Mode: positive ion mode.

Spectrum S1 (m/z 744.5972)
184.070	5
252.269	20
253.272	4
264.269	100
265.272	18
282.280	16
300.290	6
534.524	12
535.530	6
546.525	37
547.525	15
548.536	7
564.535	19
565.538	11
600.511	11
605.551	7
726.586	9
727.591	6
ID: Tentatively the lipid HexCer 36:1;O3 (C42H81NO9, [M+H]+). Estimated probability 0.60. Retention time: 10.9 min.
Peaks: 726.586 C42H80NO8+ (H2O lost); 605.551 C39H73O4+; 565.538 C40H69O+; 564.535 C36H70NO3+; 548.536 C36H70NO2+; 547.525 C40H67+; 546.525 C36H68NO2+; 534.524 C35H68NO2+; 300.290 C18H38NO2+; 282.280 C18H36NO+; 264.269 C18H34N+; 252.269 C17H34N+

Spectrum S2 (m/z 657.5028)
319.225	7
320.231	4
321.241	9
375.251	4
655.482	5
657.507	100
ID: Best ion formula, uncertain: C39H70NaO6+. Retention time: 11.1 min.

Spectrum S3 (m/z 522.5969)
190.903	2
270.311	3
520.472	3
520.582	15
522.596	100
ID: Ion formula C36H76N+; adduct and structure open. Retention time: 11.1 min.

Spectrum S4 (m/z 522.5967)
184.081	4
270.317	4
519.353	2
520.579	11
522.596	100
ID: Ion formula C36H76N+; adduct and structure open. Retention time: 11.1 min.

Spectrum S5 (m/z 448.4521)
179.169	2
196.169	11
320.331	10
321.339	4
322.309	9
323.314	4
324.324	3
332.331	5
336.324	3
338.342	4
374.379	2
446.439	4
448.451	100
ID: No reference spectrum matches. Ranked ion formulas (unconfirmed): C30H58NO+ (87% of fragment height). Under C30H58NO+: assigned ions: 374.379 C26H48N+, 338.342 C22H44NO+, 336.324 C22H42NO+, 332.331 C23H42N+, 324.324 C21H42NO+, 322.309 C21H40NO+, 320.331 C22H42N+, 196.169 C12H22NO+. Retention time: 11.5 min.

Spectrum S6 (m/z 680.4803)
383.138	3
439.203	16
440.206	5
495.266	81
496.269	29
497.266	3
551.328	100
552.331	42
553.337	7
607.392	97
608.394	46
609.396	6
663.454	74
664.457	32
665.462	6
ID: Likely Tris(2,4-di-tert-butylphenyl)phosphate, CC(C)(C)c1ccc(OP(=O)(Oc2ccc(C(C)(C)C)cc2C(C)(C)C)Oc2ccc(C(C)(C)C)cc2C(C)(C)C)c(C(C)(C)C)c1 (C42H63O4P, [M+NH4]+). Likely class: Organic phosphoric acids and derivatives. Estimated probability 0.80. Retention time: 11.8 min.
Peaks: 663.454 C42H64O4P+ (NH3 lost); 607.392 C38H56O4P+ (C4H11N lost); 551.328 C34H48O4P+; 495.266 C30H40O4P+; 439.203 C26H32O4P+
Candidates for C42H63O4P [M+NH4]+, with the chance of each: 0.80 Tris(2,4-di-tert-butylphenyl)phosphate, CC(C)(C)c1ccc(OP(=O)(Oc2ccc(C(C)(C)C)cc2C(C)(C)C)Oc2ccc(C(C)(C)C)cc2C(C)(C)C)c(C(C)(C)C)c1; 0.20 other

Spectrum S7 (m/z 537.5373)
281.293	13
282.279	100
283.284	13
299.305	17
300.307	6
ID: Tentatively N-[2-(hexadecanoylamino)ethyl]hexadecanamide, CCCCCCCCCCCCCCCC(=O)NCCNC(=O)CCCCCCCCCCCCCCC or a related isomer (C34H68N2O2, [M+H]+). Likely class: Fatty Acyls. Estimated probability 0.68. Retention time: 12.0 min.
Peaks: 299.305 C18H39N2O+; 282.279 C18H36NO+; 281.293 C18H37N2+
Candidates for C34H68N2O2 [M+H]+, with the chance of each: 0.68 N-[2-(hexadecanoylamino)ethyl]hexadecanamide, CCCCCCCCCCCCCCCC(=O)NCCNC(=O)CCCCCCCCCCCCCCC; 0.32 other

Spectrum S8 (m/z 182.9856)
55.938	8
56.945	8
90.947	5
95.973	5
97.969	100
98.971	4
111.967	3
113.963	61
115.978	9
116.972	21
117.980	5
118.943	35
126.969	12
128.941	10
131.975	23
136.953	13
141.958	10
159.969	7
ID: Likely inorganic or metal-containing ion. Estimated probability 0.80. Retention time: 13.4 min.

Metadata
Source given for the study: food metagenome
Acquired on: maXis
Preparation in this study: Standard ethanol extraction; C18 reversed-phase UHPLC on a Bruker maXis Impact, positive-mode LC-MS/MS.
Study design: Untargeted metabolomics of diverse complex food samples, including condiments, sauces, spices and sweeteners, extracted with ethanol. The study is a survey of food chemistry with no designed group comparison.
Run details: method: C18 RP-UHPLC, positive mode, maXis Impact; material: chicken and gravy baby food; extract: ethanol
Dataset: GFOP - Food - Plate10 complex condiments
Tags: Global FoodOmics, GFOP, food, complex, condiment, metabolome
MassIVE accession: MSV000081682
